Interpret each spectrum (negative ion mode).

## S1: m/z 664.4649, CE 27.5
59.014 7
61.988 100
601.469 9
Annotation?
Fragments with one fitting formula: 59.014 C2H3O2-. Formula candidates: C34H66NO11- (score 0.89, explains 90%). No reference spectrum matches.

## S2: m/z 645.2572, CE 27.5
59.014 15 C2H3O2-
71.014 7 C3H3O2-
96.960 5
122.061 6 C7H8NO-
136.077 12 C8H10NO-
214.124 11 C14H16NO-
229.098 5 C13H13N2O2-
241.099 9 C14H13N2O2-
242.106 16 C14H14N2O2-•
257.130 83 C15H17N2O2-
258.133 5
301.120 100 C16H17N2O4-
302.123 7
343.130 5 C18H19N2O5-
Best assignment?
Likely formula C34H38N4O9 ([M-H]-, ion C34H37N4O9-).

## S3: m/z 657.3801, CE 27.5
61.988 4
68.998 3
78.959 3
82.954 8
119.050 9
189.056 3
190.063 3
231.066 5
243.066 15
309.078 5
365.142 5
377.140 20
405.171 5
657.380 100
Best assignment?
No formula scored well. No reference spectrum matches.

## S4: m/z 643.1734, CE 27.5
71.014 20 C3H3O2-
78.959 39
85.030 75 C4H5O2-
87.009 100 C3H3O3-
92.928 59
94.925 36
97.030 27 C5H5O2-
108.902 29
110.899 26
113.025 44 C5H5O3-
175.025 65 C6H7O6-
217.036 26 C8H9O7-
303.073 32 C12H15O9-
643.173 36 precursor
Which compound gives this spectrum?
[M-H]- of C24H36O20; a weak lead is CC1OC(O)C(OC2OC(C(=O)O)C(OC3OC(C)C(O)C(O)C3OC3OC(C(=O)O)=CC(O)C3O)C(O)C2O)C(O)C1O or something close to it. Likely class: Organooxygen compounds.
Chance of each structure for C24H36O20 [M-H]-: CC1OC(O)C(OC2OC(C(=O)O)C(OC3OC(C)C(O)C(O)C3OC3OC(C(=O)O)=CC(O)C3O)C(O)C2O)C(O)C1O, p=0.34; not listed, p=0.66

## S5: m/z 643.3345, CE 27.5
59.014 4 C2H3O2-
71.014 4
83.050 4 C5H7O-
96.960 7
101.025 4
163.113 4
169.124 6 C10H17O2-
197.118 100 C11H17O3-
198.122 5
209.118 95 C12H17O3-
210.122 5
227.129 16 C12H19O4-
235.083 3
253.093 10 C9H17O8-
Which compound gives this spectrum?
Likely formula C32H52O13 ([M-H]-, ion C32H51O13-).

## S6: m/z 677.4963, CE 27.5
81.035 7 C5H5O-
83.050 18 C5H7O-
125.072 1 C6H9N2O-
207.150 2 C12H19N2O-
224.177 3 C12H22N3O-
225.161 11 C12H21N2O2-
341.292 1 C18H37N4O2-
367.271 1 C19H35N4O3-
433.318 1 C24H41N4O3-
450.347 2
451.330 6 C24H43N4O4-
550.433 1 C30H56N5O4-
659.484 1
677.497 100 precursor
Best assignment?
Best ion formula, uncertain: C36H65N6O6-.

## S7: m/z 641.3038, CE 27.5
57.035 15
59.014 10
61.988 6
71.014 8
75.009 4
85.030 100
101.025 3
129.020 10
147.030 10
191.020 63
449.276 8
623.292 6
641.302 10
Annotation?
Fragments with one fitting formula: 147.030 C5H7O5-, 129.020 C5H5O4-, 85.030 C4H5O2-, 71.014 C3H3O2-, 59.014 C2H3O2-, 57.035 C3H5O-. No formula scored well. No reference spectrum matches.

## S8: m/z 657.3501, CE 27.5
59.014 3
83.050 3
163.113 3
183.139 8 C11H19O2-
209.119 83 C12H17O3-
210.122 5
211.134 100 C12H19O3-
212.137 6
227.129 13 C12H19O4-
235.082 3
253.093 9 C9H17O8-
447.225 4 C21H35O10-
Annotation?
Likely formula C33H54O13 ([M-H]-, ion C33H53O13-).

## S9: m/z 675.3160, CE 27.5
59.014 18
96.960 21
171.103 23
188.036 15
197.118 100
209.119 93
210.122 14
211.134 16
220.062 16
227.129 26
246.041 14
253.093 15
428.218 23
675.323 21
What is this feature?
Fragments with one fitting formula: 171.103 C9H15O3-, 59.014 C2H3O2-. No formula scored well. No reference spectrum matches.

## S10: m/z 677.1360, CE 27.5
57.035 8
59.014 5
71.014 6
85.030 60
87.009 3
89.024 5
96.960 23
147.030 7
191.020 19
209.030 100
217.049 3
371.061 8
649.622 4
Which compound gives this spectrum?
Fragments with one fitting formula: 147.030 C5H7O5-, 89.024 C3H5O3-, 85.030 C4H5O2-, 71.014 C3H3O2-, 59.014 C2H3O2-, 57.035 C3H5O-. No formula scored well. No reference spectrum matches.

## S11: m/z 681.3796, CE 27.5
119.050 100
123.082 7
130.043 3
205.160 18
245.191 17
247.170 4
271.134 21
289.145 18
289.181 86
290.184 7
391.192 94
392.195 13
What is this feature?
Formula candidates: C43H53O7- (score 0.79, explains 84%). Top candidate: [M-H]- of C43H54O7. Assuming C43H53O7-: assigned ions: 391.192 C25H27O4-, 289.181 C18H25O3-, 289.145 C17H21O4-, 271.134 C17H19O3-, 247.170 C16H23O2-, 245.191 C17H25O-, 205.160 C14H21O-, 123.082 C8H11O-, 119.050 C8H7O-. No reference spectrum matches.

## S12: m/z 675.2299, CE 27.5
133.030 13 C8H5O2-
151.004 5
175.040 4
183.139 11 C11H19O2-
227.129 22 C12H19O4-
285.041 100 C15H9O6-
286.045 7
389.183 5 C18H29O9-
What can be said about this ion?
Best ion formula, uncertain: C33H39O15-.

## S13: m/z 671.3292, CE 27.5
59.014 8 C2H3O2-
83.050 8 C5H7O-
109.066 18 C7H9O-
163.113 18 C11H15O-
171.103 7 C9H15O3-
207.103 60 C12H15O3-
209.118 100 C12H17O3-
225.114 37 C12H17O4-
227.129 13 C12H19O4-
253.093 10 C9H17O8-
461.204 13 C21H33O11-
635.308 11 C33H47O12-
653.319 15 C33H49O13-
671.328 32 precursor
What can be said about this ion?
Likely formula C33H52O14 ([M-H]-, ion C33H51O14-).

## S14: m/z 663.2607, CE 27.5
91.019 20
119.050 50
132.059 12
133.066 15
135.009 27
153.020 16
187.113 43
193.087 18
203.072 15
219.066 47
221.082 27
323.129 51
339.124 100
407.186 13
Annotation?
Formula candidates: C40H39O9- (score 0.71, explains 97%). Top candidate: [M-H]- of C40H40O9. Assuming C40H39O9-: assigned ions: 407.186 C25H27O5-, 339.124 C20H19O5-, 323.129 C20H19O4-, 221.082 C12H13O4-, 219.066 C12H11O4-, 203.072 C12H11O3-, 193.087 C11H13O3-, 187.113 C13H15O-, 153.020 C7H5O4-, 133.066 C9H9O-, 119.050 C8H7O-. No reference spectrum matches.

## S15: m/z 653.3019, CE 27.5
59.014 3
78.959 100 O3P-
149.001 5 C4H6O4P-
285.126 4
447.135 6 C19H29O8P2-
653.302 61 precursor
Best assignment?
Best ion formula, uncertain: C33H51O9P2-.

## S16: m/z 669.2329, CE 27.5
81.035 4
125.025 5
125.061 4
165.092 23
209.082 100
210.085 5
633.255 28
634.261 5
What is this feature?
Precursor loses HCl to 633.255. Fragments with one fitting formula: 125.025 C6H5O3-. No formula scored well. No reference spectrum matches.

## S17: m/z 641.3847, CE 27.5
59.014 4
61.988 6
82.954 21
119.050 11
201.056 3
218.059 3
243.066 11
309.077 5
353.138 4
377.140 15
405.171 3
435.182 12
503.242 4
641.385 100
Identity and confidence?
Fragments with one fitting formula: 59.014 C2H3O2-. No formula scored well. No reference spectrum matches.

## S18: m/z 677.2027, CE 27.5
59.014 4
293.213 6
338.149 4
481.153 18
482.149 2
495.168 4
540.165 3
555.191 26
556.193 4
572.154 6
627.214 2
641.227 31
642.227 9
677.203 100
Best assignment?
Precursor loses HCl to 641.227. Fragments with one fitting formula: 59.014 C2H3O2-. No formula scored well. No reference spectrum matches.

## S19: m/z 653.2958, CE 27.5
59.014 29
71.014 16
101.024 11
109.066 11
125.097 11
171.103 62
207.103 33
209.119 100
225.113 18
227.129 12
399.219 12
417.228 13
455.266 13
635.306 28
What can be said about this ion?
Fragments with one fitting formula: 171.103 C9H15O3-, 125.097 C8H13O-, 109.066 C7H9O-, 101.024 C4H5O3-, 71.014 C3H3O2-, 59.014 C2H3O2-. Formula candidates: C36H45O11- (score 0.20, explains 90%). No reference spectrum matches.

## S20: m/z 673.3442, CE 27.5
83.050 4 C5H7O-
163.113 4
209.118 100 C12H17O3-
210.122 6
227.129 12 C12H19O4-
253.093 5 C9H17O8-
Identity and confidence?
Best ion formula, uncertain: C33H53O14-.

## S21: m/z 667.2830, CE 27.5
59.014 23 C2H3O2-
71.014 24 C3H3O2-
85.030 11 C4H5O2-
87.009 7 C3H3O3-
89.025 14 C3H5O3-
96.960 22
101.025 13 C4H5O3-
113.025 11 C5H5O3-
137.024 7 C7H5O3-
165.128 23 C11H17O-
183.139 62 C11H19O2-
227.129 15 C12H19O4-
607.261 100 C27H43O15-
608.265 16
Identity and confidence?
Best ion formula, uncertain: C29H47O17-.

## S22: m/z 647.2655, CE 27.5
91.019 20
96.960 9
119.050 45 C8H7O-
132.058 19 C9H8O-•
135.009 35
153.020 12 C7H5O4-
164.048 11 C9H8O3-•
187.113 55 C13H15O-
203.072 15 C12H11O3-
221.082 7 C12H13O4-
255.066 7 C15H11O4-
323.129 100 C20H19O4-
324.132 9
391.192 10 C25H27O4-
Which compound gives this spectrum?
Best ion formula, uncertain: C40H39O8-.

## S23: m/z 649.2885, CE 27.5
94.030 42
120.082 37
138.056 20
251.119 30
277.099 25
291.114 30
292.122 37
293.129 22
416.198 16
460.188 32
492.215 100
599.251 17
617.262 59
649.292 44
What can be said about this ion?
Precursor loses CH4O to 617.262. Fragments with one fitting formula: 138.056 C7H8NO2-, 120.082 C8H10N-, 94.030 C5H4NO-. Formula candidates: C34H41N4O9- (score 0.34, explains 96%). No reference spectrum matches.

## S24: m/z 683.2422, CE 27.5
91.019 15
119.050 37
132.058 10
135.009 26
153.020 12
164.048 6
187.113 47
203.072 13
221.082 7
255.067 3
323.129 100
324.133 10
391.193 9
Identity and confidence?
Formula candidates: C29H39N4O15- (score 0.34, explains 93%). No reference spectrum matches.

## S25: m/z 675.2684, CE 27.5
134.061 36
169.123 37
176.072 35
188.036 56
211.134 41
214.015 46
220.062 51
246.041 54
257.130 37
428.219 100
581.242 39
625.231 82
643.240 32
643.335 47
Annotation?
Fragments with one fitting formula: 169.123 C10H17O2-. Formula candidates: C35H39N4O10- (score 0.16, explains 95%). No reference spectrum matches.

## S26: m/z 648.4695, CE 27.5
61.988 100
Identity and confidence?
Formula candidates: C34H66NO10- (score 0.89, explains 100%). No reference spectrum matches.

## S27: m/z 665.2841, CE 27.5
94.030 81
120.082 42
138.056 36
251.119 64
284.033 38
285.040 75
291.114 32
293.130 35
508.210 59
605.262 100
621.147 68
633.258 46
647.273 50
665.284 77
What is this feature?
Precursor loses H2O to 647.273, CH4O to 633.258, C2H4O2 to 605.262. Fragments with one fitting formula: 138.056 C7H8NO2-, 120.082 C8H10N-, 94.030 C5H4NO-. Formula candidates: C34H41N4O10- (score 0.15, explains 86%). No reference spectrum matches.

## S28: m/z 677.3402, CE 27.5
59.014 20 C2H3O2-
61.988 14
71.014 11 C3H3O2-
85.030 5 C4H5O2-
96.960 10
101.024 5 C4H5O3-
169.124 4 C10H17O2-
171.103 100 C9H15O3-
172.106 4
209.119 86 C12H17O3-
210.122 7
227.129 13 C12H19O4-
253.093 8 C9H17O8-
677.348 8 precursor
Which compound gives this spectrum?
Best ion formula, uncertain: C32H53O15-.

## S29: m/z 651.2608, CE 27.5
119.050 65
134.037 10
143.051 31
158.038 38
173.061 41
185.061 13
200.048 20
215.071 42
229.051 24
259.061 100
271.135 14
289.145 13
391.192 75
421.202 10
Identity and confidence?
Formula candidates: C39H39O9- (score 0.87, explains 91%). Top candidate: [M-H]- of C39H40O9. Assuming C39H39O9-: peaks explained: 421.202 C26H29O5-, 391.192 C25H27O4-, 289.145 C17H21O4-, 271.135 C17H19O3-, 259.061 C14H11O5-, 229.051 C13H9O4-, 215.071 C13H11O3-, 185.061 C12H9O2-, 173.061 C11H9O2-, 143.051 C10H7O-, 119.050 C8H7O-. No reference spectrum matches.

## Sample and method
Source given for the study: Rhynchosia volubilis
Acquired on: Q Exactive
Title: Reference metabolome of Rhynchosia volubilis, several tissues, redundant spectra removed
